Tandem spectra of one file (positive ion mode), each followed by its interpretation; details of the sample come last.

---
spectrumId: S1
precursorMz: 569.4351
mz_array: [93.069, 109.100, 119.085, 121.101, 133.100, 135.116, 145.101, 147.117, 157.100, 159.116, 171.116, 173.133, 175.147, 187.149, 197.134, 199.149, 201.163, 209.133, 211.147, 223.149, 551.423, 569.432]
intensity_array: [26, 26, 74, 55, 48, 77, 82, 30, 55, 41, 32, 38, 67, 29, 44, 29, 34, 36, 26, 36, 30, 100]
annotation: ["C7H9+", "C8H13+", "C9H11+", null, null, null, "C11H13+", "C11H15+", null, "C12H15+", "C13H15+", null, null, null, null, null, "C15H21+", "C16H17+", "C16H19+", null, "C40H55O+ (loss of H2O)", "C40H57O2+ (precursor)"]
-> [M+H]+ of C40H56O2; a weak lead is Zeaxanthin, CC(C=CC=C(C)C=CC1=C(C)CC(O)CC1(C)C)=CC=CC=C(C)C=CC=C(C)C=CC1=C(C)CC(O)CC1(C)C or something close to it. Eluted at 888 s.
Structure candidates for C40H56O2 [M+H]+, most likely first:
  Zeaxanthin, CC(C=CC=C(C)C=CC1=C(C)CC(O)CC1(C)C)=CC=CC=C(C)C=CC=C(C)C=CC1=C(C)CC(O)CC1(C)C: 49%
  none of these: 51%

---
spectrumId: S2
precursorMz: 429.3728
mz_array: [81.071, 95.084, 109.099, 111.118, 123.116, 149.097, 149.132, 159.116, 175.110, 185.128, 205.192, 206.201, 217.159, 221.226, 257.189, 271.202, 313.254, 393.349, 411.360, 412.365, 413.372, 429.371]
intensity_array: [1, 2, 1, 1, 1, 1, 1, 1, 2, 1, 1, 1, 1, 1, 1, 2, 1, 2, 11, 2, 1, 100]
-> The ion is C29H49O2+. This scan alone may not settle the call. Eluted at 877 s.

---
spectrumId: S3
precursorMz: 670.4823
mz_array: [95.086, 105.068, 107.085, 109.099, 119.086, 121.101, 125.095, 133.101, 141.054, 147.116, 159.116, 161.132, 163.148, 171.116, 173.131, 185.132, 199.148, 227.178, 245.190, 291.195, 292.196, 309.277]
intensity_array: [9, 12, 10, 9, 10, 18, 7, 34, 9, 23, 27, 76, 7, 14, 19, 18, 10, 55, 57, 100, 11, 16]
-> Small ions: 173.131 C13H17+, 171.116 C13H15+, 163.148 C12H19+, 159.116 C12H15+, 147.116 C11H15+, 141.054 C7H9O3+, 119.086 C9H11+, 107.085 C8H11+, 95.086 C7H11+. Formula candidates: C44H64NO4+ (90% of fragment height); C37H69NO7P+ (90% of fragment height). Eluted at 903 s.

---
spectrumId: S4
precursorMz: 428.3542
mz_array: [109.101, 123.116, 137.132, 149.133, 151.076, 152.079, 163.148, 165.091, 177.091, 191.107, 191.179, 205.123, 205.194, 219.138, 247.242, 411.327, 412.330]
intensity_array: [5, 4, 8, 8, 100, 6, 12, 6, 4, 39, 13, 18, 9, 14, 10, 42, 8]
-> The ion is C28H46NO2+. Eluted at 883 s.

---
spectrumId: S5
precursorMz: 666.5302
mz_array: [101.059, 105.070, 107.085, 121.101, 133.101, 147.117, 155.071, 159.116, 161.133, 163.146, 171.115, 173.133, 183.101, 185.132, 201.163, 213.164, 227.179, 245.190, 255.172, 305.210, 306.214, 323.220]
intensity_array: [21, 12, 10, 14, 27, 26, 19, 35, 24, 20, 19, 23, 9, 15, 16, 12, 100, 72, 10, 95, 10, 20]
annotation: ["C5H9O2+", "C8H9+", "C8H11+", null, null, "C11H15+", null, "C12H15+", null, null, null, "C13H17+", "C10H15O3+", "C14H17+", "C15H21+", "C16H21+", "C17H23+", "C17H25O+", null, "C19H29O3+", null, "C19H31O4+"]
-> Likely formula C39H68O7 ([M+NH4]+, ion C39H72NO7+). Eluted at 920 s.

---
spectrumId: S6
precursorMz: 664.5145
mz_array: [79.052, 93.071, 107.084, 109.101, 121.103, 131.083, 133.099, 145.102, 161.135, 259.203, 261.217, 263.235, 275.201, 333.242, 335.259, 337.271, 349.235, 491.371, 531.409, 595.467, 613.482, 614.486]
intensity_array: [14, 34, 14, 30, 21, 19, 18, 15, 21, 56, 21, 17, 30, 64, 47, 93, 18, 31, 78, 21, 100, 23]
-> Small ions: 109.101 C8H13+. Eluted at 933 s.

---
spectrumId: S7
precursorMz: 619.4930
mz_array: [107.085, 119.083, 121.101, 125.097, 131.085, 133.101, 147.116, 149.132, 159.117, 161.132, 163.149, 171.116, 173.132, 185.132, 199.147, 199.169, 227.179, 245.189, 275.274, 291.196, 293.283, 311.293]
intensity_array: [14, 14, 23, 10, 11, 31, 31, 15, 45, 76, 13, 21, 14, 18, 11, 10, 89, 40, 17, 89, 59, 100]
annotation: ["C8H11+", null, null, "C8H13O+", "C10H11+", null, "C11H15+", null, "C12H15+", null, null, "C13H15+", "C13H17+", "C14H17+", "C15H19+", "C12H23O2+", "C17H23+", "C17H25O+", "C20H35+", "C18H27O3+", "C20H37O+", "C20H39O2+"]
-> Best ion formula, uncertain: C38H67O6+. Eluted at 912 s.

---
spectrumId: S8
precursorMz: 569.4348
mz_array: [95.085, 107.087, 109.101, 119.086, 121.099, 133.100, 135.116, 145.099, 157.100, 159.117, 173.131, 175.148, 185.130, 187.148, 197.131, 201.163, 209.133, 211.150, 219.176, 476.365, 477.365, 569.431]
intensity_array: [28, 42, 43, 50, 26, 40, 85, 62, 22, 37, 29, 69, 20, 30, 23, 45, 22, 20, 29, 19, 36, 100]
annotation: ["C7H11+", null, "C8H13+", "C9H11+", null, null, null, null, "C12H13+", "C12H15+", "C13H17+", "C13H19+", null, "C14H19+", null, "C15H21+", null, null, null, "C33H48O2+•", null, "C40H57O2+ (precursor)"]
-> [M+H]+ of C40H56O2; a weak lead is Zeaxanthin, CC(C=CC=C(C)C=CC1=C(C)CC(O)CC1(C)C)=CC=CC=C(C)C=CC=C(C)C=CC1=C(C)CC(O)CC1(C)C or something close to it. Eluted at 903 s.
Structure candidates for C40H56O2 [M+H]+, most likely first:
  Zeaxanthin, CC(C=CC=C(C)C=CC1=C(C)CC(O)CC1(C)C)=CC=CC=C(C)C=CC=C(C)C=CC1=C(C)CC(O)CC1(C)C: 48%
  none of these: 52%

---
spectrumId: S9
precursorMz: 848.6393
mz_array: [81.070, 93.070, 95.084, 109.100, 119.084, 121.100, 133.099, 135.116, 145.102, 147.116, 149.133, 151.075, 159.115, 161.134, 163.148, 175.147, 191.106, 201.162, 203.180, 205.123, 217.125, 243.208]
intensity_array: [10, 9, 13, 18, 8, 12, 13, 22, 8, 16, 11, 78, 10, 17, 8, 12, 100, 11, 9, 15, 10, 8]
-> Small ions: 163.148 C12H19+, 151.075 C9H11O2+, 147.116 C11H15+, 93.070 C7H9+, 81.070 C6H9+. Eluted at 914 s.

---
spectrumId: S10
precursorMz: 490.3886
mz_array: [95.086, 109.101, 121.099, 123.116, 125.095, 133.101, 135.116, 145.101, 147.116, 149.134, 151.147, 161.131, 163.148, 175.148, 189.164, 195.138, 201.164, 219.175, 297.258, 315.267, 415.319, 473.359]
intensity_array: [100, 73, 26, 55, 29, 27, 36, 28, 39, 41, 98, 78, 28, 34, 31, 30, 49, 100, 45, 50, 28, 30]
annotation: ["C7H11+", "C8H13+", null, null, "C8H13O+", null, null, "C11H13+", "C11H15+", null, "C11H19+", null, "C12H19+", "C13H19+", "C14H21+", "C12H19O2+", null, null, null, "C22H35O+ (loss of C8H17NO3)", "C27H43O3+ (loss of C3H9NO)", null]
-> Likely formula C30H48O4 ([M+NH4]+, ion C30H52NO4+). Eluted at 909 s.

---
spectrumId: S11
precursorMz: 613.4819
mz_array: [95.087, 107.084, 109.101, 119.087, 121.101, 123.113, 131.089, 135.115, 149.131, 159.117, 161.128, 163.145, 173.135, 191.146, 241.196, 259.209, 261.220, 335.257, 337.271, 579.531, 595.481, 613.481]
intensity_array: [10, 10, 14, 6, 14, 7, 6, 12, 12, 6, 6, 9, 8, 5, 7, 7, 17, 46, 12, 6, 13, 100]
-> Likely formula C39H64O5 ([M+H]+, ion C39H65O5+). Eluted at 931 s.

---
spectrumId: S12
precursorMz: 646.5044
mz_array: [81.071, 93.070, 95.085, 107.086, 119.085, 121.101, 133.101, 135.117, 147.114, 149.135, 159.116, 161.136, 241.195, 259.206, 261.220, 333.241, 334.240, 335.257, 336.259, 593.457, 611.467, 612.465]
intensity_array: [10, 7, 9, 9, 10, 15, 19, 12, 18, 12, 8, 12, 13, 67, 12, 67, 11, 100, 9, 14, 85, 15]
annotation: ["C6H9+", "C7H9+", "C7H11+", "C8H11+", "C9H11+", null, null, null, null, null, "C12H15+", null, "C18H25+", "C18H27O+", "C18H29O+", "C21H33O3+", null, "C21H35O3+", null, "C39H61O4+ (loss of 2 H2O + NH3)", "C39H63O5+ (loss of H2O + NH3)", null]
-> Best ion formula, uncertain: C39H68NO6+. Eluted at 894 s.

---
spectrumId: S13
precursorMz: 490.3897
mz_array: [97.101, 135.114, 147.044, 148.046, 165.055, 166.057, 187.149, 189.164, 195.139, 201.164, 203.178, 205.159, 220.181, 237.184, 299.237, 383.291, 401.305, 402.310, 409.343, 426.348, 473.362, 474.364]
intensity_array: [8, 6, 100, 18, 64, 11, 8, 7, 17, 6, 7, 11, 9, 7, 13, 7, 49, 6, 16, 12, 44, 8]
annotation: ["C7H13+", null, "C9H7O2+", null, "C9H9O3+", null, null, "C14H21+", null, "C15H21+", "C15H23+", "C14H21O+", null, "C15H25O2+", "C21H31O+ (loss of C9H21NO3)", null, "C26H41O3+ (loss of C4H11NO)", null, null, "C29H46O2+•", "C30H49O4+ (loss of NH3)", null]
-> Best ion formula, uncertain: C30H52NO4+. Eluted at 929 s.

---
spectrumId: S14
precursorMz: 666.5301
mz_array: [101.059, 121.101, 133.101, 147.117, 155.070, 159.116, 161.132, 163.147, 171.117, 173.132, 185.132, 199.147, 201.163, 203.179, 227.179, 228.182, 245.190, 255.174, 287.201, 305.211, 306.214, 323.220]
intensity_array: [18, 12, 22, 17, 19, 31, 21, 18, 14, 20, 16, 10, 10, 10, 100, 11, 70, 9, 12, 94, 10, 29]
annotation: ["C5H9O2+", null, null, "C11H15+", "C8H11O3+", "C12H15+", null, "C12H19+", "C13H15+", "C13H17+", "C14H17+", "C15H19+", "C15H21+", "C15H23+", "C17H23+", null, "C17H25O+", "C18H23O+", null, "C19H29O3+", null, "C19H31O4+"]
-> Likely formula C39H68O7 ([M+NH4]+, ion C39H72NO7+). Eluted at 921 s.

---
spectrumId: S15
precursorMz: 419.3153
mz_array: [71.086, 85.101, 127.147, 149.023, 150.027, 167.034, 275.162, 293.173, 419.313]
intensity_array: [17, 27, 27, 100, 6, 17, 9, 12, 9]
annotation: [null, "C6H13+", "C9H19+", "C8H5O3+", null, "C8H7O4+", "C17H23O3+ (loss of C9H20O)", "C17H25O4+ (loss of C9H18)", "C26H43O4+ (precursor)"]
-> [M+H]+ of C26H42O4; a weak lead is Diisononyl phthalate, CC(C)CCCCCCOC(=O)c1ccccc1C(=O)OCCCCCCC(C)C or something close to it. Eluted at 913 s.
Structure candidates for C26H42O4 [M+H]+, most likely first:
  Diisononyl phthalate, CC(C)CCCCCCOC(=O)c1ccccc1C(=O)OCCCCCCC(C)C: 56%
  Bis(3,5,5-trimethylhexyl) phthalate, CC(CCOC(=O)c1ccccc1C(=O)OCCC(C)CC(C)(C)C)CC(C)(C)C: 8%
  none of these: 36%

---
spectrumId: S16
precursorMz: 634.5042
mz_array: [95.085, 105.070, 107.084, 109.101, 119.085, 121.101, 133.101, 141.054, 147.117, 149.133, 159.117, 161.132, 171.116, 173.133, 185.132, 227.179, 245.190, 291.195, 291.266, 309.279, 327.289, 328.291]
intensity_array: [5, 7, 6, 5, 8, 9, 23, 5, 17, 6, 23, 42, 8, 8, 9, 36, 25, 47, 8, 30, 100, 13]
annotation: ["C7H11+", "C8H9+", "C8H11+", "C8H13+", "C9H11+", null, null, "C7H9O3+", "C11H15+", null, "C12H15+", null, "C13H15+", "C13H17+", "C14H17+", "C17H23+", "C17H25O+", "C18H27O3+", "C20H35O+", "C20H37O2+", "C20H39O3+", null]
-> Likely formula C38H64O6 ([M+NH4]+, ion C38H68NO6+). Eluted at 926 s.

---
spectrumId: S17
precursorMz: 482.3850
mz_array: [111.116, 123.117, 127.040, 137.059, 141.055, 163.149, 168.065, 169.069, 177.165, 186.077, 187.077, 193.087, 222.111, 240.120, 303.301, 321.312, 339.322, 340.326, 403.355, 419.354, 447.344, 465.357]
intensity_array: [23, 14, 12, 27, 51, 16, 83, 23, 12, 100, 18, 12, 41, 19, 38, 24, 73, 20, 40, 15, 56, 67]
annotation: ["C8H15+", null, "C6H7O3+", "C8H9O2+", "C7H9O3+", null, "C8H10NO3+", null, null, "C8H12NO4+", null, null, null, null, null, null, null, null, "C27H47O2+ (loss of CH5NO3)", null, null, "C28H49O5+ (loss of NH3)"]
-> The ion is C28H52NO5+. This scan alone may not settle the call. Eluted at 890 s.

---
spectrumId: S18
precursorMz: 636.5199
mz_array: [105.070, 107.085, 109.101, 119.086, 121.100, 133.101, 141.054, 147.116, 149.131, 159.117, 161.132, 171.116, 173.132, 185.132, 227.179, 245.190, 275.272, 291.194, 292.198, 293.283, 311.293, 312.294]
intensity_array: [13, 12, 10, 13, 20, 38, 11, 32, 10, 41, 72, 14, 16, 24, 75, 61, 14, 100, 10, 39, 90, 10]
annotation: ["C8H9+", "C8H11+", "C8H13+", "C9H11+", null, null, "C7H9O3+", "C11H15+", null, "C12H15+", null, "C13H15+", "C13H17+", "C14H17+", "C17H23+", "C17H25O+", "C20H35+", "C18H27O3+", null, "C20H37O+", "C20H39O2+", null]
-> Likely formula C38H66O6 ([M+NH4]+, ion C38H70NO6+). Eluted at 911 s.

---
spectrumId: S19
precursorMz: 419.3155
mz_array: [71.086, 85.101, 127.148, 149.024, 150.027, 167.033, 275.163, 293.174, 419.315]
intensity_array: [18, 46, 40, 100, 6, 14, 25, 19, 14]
annotation: ["C5H11+", "C6H13+", "C9H19+", "C8H5O3+", null, "C8H7O4+", "C17H23O3+ (loss of C9H20O)", "C17H25O4+ (loss of C9H18)", "C26H43O4+ (precursor)"]
-> [M+H]+ of C26H42O4; a weak lead is Diisononyl phthalate, CC(C)CCCCCCOC(=O)c1ccccc1C(=O)OCCCCCCC(C)C or something close to it. Class: Benzene and substituted derivatives. Eluted at 924 s.
Structure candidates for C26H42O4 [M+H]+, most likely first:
  Diisononyl phthalate, CC(C)CCCCCCOC(=O)c1ccccc1C(=O)OCCCCCCC(C)C: 56%
  Bis(3,5,5-trimethylhexyl) phthalate, CC(CCOC(=O)c1ccccc1C(=O)OCCC(C)CC(C)(C)C)CC(C)(C)C: 8%
  none of these: 36%

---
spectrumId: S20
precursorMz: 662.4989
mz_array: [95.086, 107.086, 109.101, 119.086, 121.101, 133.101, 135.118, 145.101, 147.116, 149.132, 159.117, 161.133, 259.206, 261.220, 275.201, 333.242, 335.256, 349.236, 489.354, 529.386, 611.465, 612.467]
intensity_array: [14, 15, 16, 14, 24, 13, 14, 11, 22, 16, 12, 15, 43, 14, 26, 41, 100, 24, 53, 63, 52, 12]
annotation: ["C7H11+", "C8H11+", "C8H13+", "C9H11+", null, null, null, "C11H13+", "C11H15+", null, "C12H15+", null, "C18H27O+", "C18H29O+", "C18H27O2+", "C21H33O3+", "C21H35O3+", "C21H33O4+", null, "C33H53O5+ (loss of C6H15NO2)", null, null]
-> Best ion formula, uncertain: C39H68NO7+. Eluted at 890 s.

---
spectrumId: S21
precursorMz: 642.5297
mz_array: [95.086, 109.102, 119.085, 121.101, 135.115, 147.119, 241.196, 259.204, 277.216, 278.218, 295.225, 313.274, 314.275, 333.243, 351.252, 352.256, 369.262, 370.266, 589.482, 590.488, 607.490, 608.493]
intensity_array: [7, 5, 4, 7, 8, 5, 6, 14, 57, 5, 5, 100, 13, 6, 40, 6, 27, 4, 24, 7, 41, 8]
annotation: ["C7H11+", "C8H13+", "C9H11+", null, null, null, null, "C18H27O+", "C18H29O2+", null, "C18H31O3+", "C19H37O3+", null, "C21H33O3+", "C21H35O4+", null, "C21H37O5+", null, "C37H65O5+ (loss of 2 H2O + NH3)", null, "C37H67O6+ (loss of H2O + NH3)", null]
-> Best ion formula, uncertain: C37H72NO7+. Eluted at 928 s.

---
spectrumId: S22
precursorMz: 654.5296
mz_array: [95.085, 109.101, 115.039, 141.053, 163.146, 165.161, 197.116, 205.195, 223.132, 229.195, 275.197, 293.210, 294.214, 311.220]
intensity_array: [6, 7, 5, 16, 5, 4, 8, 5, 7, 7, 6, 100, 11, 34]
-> Small ions: 115.039 C5H7O3+, 109.101 C8H13+, 95.085 C7H11+. Eluted at 887 s.

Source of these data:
Sample origin: Euphorbia hirta
Instrument: Maxis II q-TOF
Preparation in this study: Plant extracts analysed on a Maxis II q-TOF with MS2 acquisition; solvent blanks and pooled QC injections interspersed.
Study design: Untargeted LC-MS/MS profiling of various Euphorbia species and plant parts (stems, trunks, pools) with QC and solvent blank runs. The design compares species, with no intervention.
Project: Various plant parts
